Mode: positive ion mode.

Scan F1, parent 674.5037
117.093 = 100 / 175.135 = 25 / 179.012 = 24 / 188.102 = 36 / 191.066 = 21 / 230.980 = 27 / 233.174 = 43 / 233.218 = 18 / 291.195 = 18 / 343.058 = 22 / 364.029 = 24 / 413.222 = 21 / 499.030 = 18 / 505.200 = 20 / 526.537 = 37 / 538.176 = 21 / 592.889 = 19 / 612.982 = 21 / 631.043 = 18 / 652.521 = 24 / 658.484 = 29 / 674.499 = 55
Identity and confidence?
Ion formula C33H72NO12+; adduct and structure open. A better scan would help confirm this. Some main peaks are unassigned, so the spectrum may be mixed. Retention time: 5.4 min.

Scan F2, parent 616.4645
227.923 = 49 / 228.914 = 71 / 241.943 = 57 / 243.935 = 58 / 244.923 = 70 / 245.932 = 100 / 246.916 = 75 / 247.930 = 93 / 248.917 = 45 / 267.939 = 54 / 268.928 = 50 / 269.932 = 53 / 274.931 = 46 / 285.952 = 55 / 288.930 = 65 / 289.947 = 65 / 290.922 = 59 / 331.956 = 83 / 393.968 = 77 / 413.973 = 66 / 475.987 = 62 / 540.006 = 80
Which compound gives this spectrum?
Ion formula probably C30H66NO11+. A better scan would help confirm this. Some main peaks are unassigned, so the spectrum may be mixed. Retention time: 5.1 min.

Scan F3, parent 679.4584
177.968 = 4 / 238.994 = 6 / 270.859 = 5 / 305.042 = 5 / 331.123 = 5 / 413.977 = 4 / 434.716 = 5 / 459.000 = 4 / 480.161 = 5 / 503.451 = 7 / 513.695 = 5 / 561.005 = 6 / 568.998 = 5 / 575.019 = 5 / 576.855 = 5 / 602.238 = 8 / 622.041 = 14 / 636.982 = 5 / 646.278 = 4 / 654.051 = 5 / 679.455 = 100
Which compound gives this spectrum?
Ion formula probably C33H68NaO12+. This ion alone may not settle the call. Retention time: 5.3 min.

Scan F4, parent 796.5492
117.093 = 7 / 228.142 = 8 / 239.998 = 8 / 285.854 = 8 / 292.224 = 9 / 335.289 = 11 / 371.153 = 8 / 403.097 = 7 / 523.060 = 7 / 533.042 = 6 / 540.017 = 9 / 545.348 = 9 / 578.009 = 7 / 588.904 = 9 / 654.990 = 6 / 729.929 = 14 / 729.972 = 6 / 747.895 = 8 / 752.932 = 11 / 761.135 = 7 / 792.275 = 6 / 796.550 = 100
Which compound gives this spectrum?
Ion formula probably C42H80NNaO9P+. This ion alone may not settle the call. Retention time: 5.9 min.

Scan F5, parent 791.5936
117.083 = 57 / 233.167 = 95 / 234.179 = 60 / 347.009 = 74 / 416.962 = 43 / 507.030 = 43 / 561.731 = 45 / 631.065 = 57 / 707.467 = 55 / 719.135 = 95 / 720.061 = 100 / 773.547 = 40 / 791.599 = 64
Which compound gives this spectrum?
Ion formula probably C42H84N2O9P+. A better scan would help confirm this. Retention time: 5.9 min.

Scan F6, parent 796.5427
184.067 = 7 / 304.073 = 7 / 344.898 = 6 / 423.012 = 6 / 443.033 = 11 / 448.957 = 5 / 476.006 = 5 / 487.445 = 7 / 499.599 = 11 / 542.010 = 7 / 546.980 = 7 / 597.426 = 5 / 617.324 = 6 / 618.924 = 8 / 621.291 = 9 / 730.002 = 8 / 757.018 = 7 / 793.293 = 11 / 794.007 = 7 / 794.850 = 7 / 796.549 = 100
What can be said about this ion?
Ion formula probably C42H80NNaO9P+. This ion alone may not settle the call. Retention time: 5.9 min.

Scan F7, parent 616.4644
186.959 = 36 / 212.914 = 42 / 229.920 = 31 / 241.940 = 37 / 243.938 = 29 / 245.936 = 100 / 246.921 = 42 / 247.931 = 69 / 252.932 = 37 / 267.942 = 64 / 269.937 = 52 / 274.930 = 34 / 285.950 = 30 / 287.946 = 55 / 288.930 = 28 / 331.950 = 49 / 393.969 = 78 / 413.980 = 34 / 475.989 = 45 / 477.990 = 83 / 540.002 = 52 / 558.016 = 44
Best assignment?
Ion formula probably C30H66NO11+. A better scan would help confirm this. Some main peaks are unassigned, so the spectrum may be mixed. Retention time: 5.1 min.

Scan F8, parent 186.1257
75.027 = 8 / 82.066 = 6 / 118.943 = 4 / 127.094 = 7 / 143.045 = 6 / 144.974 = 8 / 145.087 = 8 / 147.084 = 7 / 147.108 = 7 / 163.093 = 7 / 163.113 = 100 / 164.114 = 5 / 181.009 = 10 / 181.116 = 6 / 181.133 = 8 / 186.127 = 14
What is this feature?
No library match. Formula: undetermined. Low-mass fragments fit 145.087 C7H13O3+, 82.066 C5H8N+. Retention time: 3.8 min.

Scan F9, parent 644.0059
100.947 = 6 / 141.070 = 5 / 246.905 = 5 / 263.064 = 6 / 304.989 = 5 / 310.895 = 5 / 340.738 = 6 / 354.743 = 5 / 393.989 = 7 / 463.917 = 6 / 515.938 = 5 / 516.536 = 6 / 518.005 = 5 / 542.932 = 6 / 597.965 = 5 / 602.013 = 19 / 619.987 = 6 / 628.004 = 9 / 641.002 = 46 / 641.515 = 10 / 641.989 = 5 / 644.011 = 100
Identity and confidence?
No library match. Formula: undetermined. Neutral losses: C2H6O to 597.965. Low-mass fragments fit 141.070 C11H9+. Retention time: 3.2 min.

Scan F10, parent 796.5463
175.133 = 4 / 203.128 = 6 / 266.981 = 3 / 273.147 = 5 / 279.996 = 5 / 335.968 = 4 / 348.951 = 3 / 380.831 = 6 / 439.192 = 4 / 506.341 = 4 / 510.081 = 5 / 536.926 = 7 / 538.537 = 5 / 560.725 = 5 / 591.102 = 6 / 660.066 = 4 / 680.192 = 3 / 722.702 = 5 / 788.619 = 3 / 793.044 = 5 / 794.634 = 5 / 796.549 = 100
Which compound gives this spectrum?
Ion formula probably C42H80NNaO9P+. This ion alone may not settle the call. Retention time: 5.9 min.

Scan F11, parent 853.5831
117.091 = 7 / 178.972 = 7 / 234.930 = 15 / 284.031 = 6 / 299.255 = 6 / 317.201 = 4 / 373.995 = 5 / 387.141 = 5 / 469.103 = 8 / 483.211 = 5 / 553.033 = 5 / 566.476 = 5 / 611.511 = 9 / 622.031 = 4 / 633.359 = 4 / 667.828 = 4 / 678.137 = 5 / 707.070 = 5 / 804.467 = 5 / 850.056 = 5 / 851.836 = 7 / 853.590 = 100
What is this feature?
Ion formula probably C42H86NaO15+. This ion alone may not settle the call. Retention time: 6.1 min.

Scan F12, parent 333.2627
81.068 = 7 / 95.083 = 8 / 97.101 = 5 <C7H13+> / 109.099 = 5 / 113.095 = 13 <C7H13O+> / 121.097 = 8 / 123.118 = 5 / 135.116 = 11 <C10H15+ (loss of C8H22O5)> / 153.128 = 8 <C10H17O+ (loss of C8H20O4)> / 165.125 = 4 / 173.115 = 8 / 181.121 = 6 / 185.117 = 6 / 187.131 = 15 / 195.138 = 6 / 201.149 = 13 <C11H21O3+ (loss of C7H16O2)> / 203.122 = 6 / 217.139 = 11 / 261.222 = 13 <C18H29O+ (loss of H8O4)> / 279.230 = 100 <C18H31O2+ (loss of 3 H2O)> / 280.235 = 19 / 297.245 = 24
Identity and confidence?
Ion formula C18H37O5+; adduct and structure open. A better scan would help confirm this. Retention time: 4.9 min.
Candidates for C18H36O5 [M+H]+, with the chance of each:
Isophloionolic acid, O=C(O)CCCCCCCC(O)C(O)CCCCCCCCO: 0.11
9,10,13-trihydroxystearic acid, CCCCCC(O)CCC(O)C(O)CCCCCCCC(=O)O: 0.05
9,10,12-trihydroxyoctadecanoic acid, CCCCCCC(O)CC(O)C(O)CCCCCCCC(=O)O: 0.03
not listed: 0.81

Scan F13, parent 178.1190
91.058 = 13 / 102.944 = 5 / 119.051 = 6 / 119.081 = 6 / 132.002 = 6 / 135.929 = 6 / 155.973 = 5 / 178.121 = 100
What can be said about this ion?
Ion formula probably C9H17NNaO+. A better scan would help confirm this. Retention time: 2.8 min.

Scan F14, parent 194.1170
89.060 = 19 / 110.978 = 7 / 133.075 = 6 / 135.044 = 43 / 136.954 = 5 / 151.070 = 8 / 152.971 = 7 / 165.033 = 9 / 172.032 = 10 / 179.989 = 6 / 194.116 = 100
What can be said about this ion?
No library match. Ranked ion formulas (unconfirmed): C11H16NO2+, score 0.09. Neutral losses: C3H9N to 135.044. Low-mass fragments fit 133.075 C8H9N2+, 89.060 C4H9O2+. Possible markers: 89.060 (polyethylene glycol unit). Retention time: 1.9 min.

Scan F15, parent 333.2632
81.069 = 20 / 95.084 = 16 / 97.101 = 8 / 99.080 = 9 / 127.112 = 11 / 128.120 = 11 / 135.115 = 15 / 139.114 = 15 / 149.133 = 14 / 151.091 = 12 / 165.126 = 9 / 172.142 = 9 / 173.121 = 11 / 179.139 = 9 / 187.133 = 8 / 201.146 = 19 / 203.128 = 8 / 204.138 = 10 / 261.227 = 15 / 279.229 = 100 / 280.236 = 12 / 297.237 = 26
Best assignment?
Ion formula probably C18H37O5+. A better scan would help confirm this. Retention time: 4.9 min.

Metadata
MS platform: maXis
Study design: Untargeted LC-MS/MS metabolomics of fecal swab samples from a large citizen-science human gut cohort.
Run type: blank
Title: AmericanGut3K dataset
MassIVE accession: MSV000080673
